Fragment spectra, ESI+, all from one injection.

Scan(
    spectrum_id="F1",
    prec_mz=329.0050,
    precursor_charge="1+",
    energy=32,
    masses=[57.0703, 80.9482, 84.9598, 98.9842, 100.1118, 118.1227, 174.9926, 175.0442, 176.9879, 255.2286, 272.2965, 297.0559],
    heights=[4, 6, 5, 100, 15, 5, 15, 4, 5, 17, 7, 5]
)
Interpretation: Best ion formula, uncertain: C9H19Cl3O4P+. Likely class: Organic phosphoric acids and derivatives. What was isolated is the M+2 isotope of that ion. The spectrum may be mixed. Retention time: 13.8 min.

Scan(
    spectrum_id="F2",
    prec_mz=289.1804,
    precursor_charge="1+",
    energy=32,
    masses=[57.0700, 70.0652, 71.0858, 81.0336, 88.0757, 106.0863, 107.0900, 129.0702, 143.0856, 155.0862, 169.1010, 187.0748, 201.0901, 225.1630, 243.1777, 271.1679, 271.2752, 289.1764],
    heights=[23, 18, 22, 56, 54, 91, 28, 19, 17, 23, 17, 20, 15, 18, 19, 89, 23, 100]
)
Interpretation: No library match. No formula scored well. Small ions: 169.1010 C13H13+, 155.0862 C12H11+, 143.0856 C11H11+, 129.0702 C10H9+, 88.0757 C4H10NO+, 81.0336 C5H5O+, 71.0858 C5H11+, 70.0652 C4H8N+, 57.0700 C4H9+. The spectrum may be mixed. Retention time: 13.8 min.

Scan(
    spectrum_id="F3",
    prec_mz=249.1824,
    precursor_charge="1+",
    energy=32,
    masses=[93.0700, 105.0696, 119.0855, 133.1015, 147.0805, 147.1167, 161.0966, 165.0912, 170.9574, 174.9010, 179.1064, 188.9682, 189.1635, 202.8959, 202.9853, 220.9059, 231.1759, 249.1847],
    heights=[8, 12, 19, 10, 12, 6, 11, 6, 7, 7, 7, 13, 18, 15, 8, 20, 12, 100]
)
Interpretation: The ion is C16H25O2+. The spectrum may be mixed. Retention time: 13.8 min.
Peak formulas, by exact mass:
- 249.1847 C16H25O2+ (precursor)
- 189.1635 C14H21+ (loss of C2H4O2)
- 179.1064 C11H15O2+ (loss of C5H10)
- 165.0912 C10H13O2+ (loss of C6H12)
- 161.0966 C11H13O+ (loss of C5H12O)
- 147.1167 C11H15+ (loss of C5H10O2)
- 147.0805 C10H11O+ (loss of C6H14O)
- 133.1015 C10H13+ (loss of C6H12O2)
- 119.0855 C9H11+ (loss of C7H14O2)
- 105.0696 C8H9+ (loss of C8H16O2)
- 93.0700 C7H9+ (loss of C9H16O2)

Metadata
Organism or sample type: Homo sapiens
Instrument: Thermo Q Exactive HF-X Orbitrap
Birth outcome: Not-live birth
Clinical group: low semen quality
Material: seminal plasma
This injection: seminal quality: LSQ
Dataset: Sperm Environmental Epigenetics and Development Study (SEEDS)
